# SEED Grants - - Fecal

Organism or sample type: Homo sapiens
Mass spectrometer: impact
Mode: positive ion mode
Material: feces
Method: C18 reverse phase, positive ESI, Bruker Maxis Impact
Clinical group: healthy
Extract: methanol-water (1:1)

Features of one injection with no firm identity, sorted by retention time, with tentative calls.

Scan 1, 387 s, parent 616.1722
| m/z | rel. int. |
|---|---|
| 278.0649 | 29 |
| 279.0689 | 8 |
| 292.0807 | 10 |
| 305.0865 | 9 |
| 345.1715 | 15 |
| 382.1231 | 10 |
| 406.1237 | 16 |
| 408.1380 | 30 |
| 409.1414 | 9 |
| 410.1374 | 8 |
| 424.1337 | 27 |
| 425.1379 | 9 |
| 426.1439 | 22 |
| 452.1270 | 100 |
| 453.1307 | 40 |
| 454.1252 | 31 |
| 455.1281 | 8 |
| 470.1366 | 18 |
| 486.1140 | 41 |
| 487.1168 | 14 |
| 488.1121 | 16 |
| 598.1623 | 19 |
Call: Mass differences fit H2O to 598.1623. Formula candidates: C22H34NO19+ (score 0.57, explains 100%); C29H30NO14+ (score 0.26, explains 100%); C40H26NO6+ (score 0.11, explains 100%). If right, neutral C22H33NO19, [M+H]+. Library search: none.

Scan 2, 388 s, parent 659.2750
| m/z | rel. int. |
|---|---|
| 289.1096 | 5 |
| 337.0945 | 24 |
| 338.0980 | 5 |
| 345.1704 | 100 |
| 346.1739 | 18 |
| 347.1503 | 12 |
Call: Formula candidates: C27H47O18+ (score 0.24, explains 96%). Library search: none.

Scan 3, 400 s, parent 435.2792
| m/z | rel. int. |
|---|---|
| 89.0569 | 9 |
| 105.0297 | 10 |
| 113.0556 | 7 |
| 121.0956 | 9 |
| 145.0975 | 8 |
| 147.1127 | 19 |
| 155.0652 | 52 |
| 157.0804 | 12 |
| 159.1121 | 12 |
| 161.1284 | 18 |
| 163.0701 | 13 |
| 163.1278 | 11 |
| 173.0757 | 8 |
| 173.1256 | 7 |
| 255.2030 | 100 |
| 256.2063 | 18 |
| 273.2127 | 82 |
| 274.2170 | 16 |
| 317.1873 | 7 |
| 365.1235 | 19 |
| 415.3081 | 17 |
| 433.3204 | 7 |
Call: Fragments with one fitting formula: 121.0956 C4H13N2O2+. Formula: undetermined. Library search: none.

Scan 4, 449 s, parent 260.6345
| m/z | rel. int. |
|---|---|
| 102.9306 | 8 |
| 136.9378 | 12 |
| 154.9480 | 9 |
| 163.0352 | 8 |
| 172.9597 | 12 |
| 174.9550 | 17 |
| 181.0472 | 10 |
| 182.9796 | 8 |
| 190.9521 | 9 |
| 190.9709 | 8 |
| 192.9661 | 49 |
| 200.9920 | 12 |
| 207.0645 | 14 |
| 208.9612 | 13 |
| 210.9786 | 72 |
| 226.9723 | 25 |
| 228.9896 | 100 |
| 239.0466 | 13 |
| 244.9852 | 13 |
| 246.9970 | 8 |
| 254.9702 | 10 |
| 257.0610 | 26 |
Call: Likely inorganic or metal-containing ion.

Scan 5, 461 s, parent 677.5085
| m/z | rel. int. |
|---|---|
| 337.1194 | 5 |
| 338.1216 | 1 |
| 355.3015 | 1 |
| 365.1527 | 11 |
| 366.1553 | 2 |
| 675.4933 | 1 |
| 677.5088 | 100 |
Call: Formula candidates: C37H74O8P+ (score 0.18, explains 100%). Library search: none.

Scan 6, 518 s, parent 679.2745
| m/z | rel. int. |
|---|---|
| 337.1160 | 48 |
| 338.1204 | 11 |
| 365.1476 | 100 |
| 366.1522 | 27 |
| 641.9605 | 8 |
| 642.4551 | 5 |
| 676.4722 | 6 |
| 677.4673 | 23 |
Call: Formula candidates: C37H43O12+ (score 0.14, explains 56%). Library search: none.

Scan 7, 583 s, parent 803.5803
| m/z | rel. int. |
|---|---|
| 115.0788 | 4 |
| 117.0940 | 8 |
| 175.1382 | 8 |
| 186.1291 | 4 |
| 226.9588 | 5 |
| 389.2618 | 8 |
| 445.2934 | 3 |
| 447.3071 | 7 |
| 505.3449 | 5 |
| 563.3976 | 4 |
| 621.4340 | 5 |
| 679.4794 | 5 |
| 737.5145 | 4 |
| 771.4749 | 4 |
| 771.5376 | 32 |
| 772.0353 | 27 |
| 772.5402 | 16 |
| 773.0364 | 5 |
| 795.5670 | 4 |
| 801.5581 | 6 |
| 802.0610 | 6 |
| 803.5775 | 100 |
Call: Mass differences fit CH5N to 772.5402. Formula: undetermined. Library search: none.

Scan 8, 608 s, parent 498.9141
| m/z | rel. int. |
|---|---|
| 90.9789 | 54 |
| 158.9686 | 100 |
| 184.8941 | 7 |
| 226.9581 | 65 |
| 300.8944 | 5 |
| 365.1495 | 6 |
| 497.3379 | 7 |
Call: Likely inorganic or metal-containing ion.

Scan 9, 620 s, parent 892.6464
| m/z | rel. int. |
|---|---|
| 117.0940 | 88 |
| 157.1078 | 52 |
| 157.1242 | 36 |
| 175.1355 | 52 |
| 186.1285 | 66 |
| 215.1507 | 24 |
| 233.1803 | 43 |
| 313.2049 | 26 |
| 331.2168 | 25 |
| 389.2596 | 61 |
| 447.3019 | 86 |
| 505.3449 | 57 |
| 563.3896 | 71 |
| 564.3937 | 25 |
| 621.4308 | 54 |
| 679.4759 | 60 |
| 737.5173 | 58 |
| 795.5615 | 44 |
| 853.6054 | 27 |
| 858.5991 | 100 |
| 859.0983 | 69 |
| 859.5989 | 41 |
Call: Fragments with one fitting formula: 157.1242 C9H17O2+. Formula: undetermined. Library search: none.

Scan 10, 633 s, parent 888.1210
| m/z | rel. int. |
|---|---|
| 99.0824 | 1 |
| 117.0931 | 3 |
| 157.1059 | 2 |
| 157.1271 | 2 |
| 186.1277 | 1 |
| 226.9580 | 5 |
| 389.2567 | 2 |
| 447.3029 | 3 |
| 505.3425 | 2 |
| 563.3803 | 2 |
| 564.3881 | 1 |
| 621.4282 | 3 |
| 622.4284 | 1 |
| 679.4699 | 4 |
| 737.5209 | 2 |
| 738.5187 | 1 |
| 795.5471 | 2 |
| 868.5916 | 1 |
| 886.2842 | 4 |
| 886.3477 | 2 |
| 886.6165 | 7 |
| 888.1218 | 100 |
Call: Fragments with one fitting formula: 117.0931 C6H13O2+, 99.0824 C6H11O+. Formula: undetermined. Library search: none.

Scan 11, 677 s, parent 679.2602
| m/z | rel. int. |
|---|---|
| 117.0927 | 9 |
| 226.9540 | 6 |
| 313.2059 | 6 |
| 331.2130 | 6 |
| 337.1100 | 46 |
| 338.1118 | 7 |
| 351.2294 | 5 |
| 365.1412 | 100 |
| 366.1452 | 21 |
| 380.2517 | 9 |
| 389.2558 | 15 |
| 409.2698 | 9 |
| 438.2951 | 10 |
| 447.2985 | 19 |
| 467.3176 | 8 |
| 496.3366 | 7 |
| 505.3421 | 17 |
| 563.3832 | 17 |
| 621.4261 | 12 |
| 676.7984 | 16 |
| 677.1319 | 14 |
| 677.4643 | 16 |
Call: Formula: undetermined. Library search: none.
